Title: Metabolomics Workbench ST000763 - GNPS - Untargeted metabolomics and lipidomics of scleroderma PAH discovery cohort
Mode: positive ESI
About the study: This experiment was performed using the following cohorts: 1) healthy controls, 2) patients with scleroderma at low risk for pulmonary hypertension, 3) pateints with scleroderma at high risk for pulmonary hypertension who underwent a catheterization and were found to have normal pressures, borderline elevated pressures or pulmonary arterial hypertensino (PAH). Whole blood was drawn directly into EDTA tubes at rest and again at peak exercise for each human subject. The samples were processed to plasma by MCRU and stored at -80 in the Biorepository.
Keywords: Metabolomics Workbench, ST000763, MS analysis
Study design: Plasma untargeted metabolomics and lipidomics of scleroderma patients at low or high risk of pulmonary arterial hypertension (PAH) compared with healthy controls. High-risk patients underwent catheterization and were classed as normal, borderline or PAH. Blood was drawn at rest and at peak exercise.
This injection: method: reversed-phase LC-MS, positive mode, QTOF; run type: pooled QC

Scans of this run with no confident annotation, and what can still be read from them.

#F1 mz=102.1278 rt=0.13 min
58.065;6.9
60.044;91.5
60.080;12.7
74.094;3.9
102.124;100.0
Losses from the precursor: C3H6 to 60.080. Fragments with one fitting formula: 60.080 C3H10N+, 58.065 C3H8N+.

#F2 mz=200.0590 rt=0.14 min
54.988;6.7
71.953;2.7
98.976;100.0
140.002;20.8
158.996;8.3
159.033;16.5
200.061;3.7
Reads as calcium adduct ion (CaC7H14NO3+). Estimated probability 0.58.

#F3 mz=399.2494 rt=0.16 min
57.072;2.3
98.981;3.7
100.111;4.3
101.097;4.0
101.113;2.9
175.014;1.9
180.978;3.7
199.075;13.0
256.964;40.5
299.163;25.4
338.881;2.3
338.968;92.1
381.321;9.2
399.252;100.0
Best ion formula, uncertain: C18H40O7P+.

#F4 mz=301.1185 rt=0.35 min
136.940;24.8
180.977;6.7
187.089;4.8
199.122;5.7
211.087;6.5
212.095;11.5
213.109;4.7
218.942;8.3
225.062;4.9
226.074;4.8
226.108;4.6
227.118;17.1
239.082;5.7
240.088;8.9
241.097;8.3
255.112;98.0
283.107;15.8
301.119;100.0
Composition C16H17N2O4+; not identified further. This scan alone may not settle the call. Estimated probability 0.95.
Peak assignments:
211.087 C13H11N2O+
212.095 C13H12N2O+•
227.118 C14H15N2O+
239.082 C14H11N2O2+
241.097 C14H13N2O2+
255.112 C15H15N2O2+
283.107 C16H15N2O3+
301.119 precursor

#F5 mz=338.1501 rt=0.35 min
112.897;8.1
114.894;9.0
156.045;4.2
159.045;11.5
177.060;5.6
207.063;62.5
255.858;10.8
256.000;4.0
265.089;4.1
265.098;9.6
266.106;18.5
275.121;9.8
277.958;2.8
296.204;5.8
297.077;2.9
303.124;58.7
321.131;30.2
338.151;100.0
Composition C19H20N3O3+; not identified further. This scan alone may not settle the call.

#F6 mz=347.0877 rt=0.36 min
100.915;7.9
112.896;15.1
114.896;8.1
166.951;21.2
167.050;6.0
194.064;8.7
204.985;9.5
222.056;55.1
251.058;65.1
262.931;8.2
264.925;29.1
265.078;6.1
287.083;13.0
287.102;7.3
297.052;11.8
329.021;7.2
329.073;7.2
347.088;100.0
Best ion formula, uncertain: C16H15N2O7+. Class: Benzene and substituted derivatives. Estimated probability 0.68.
Peak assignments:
167.050 C12H7O+
222.056 C14H8NO2+
251.058 C15H9NO3+•
297.052 C15H9N2O5+
347.088 precursor
Candidates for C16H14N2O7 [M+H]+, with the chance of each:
COC(=O)c1c(C)nc(CO)c(C(=O)O)c1-c1ccccc1[N+](=O)[O-] 0.21
COC(=O)c1c(C)nc(CO)c(C(=O)O)c1-c1cccc([N+](=O)[O-])c1 (in silico) 0.03
not listed 0.76

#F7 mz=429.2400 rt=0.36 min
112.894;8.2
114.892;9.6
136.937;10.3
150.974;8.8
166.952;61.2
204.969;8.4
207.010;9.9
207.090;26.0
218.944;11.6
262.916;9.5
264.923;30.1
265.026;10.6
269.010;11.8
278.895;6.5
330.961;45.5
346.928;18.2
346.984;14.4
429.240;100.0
Best ion formula, uncertain: C25H29N6O+. This scan alone may not settle the call.

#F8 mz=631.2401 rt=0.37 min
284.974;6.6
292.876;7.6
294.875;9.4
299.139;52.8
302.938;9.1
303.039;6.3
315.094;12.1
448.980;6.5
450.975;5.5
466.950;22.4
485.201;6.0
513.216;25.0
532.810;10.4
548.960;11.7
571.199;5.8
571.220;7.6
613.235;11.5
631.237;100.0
Composition C33H35N4O9+; not identified further. This scan alone may not settle the call.

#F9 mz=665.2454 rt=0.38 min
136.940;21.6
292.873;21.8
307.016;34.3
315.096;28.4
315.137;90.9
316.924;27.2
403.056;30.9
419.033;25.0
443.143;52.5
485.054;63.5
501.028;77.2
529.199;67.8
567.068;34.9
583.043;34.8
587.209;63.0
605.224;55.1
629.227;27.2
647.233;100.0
Losses from the precursor: 2 H2O to 629.227, C2H4O2 to 605.224.

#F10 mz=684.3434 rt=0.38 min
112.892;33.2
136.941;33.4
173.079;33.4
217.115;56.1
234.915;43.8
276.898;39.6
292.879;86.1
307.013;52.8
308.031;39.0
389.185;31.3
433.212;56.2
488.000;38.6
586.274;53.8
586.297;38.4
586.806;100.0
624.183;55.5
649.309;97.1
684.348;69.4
Composition C30H54NO16+; not identified further. This scan alone may not settle the call.

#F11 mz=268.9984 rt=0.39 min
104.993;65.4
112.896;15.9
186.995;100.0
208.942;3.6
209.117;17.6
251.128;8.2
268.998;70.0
Reads as salt cluster ion (C6H9O6Na4+). Estimated probability 0.97.

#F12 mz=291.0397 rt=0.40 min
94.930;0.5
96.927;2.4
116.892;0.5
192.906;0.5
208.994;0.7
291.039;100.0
Likely inorganic or metal-containing ion. Estimated probability 0.65.

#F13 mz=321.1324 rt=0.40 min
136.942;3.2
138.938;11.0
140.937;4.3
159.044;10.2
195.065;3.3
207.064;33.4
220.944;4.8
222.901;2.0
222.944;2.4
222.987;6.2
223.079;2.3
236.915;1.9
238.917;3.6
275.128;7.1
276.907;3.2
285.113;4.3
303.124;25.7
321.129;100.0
Losses from the precursor: H2O to 303.124, 2 H2O to 285.113, CH2O2 to 275.128.

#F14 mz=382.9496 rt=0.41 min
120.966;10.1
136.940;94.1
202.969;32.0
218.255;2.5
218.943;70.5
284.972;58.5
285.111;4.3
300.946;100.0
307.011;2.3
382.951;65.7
Likely inorganic or metal-containing ion. Estimated probability 0.80.

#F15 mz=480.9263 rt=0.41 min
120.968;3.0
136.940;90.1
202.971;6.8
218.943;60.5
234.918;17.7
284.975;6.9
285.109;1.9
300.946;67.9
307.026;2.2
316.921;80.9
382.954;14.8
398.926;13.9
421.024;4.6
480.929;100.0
Likely inorganic or metal-containing ion. Estimated probability 0.80.
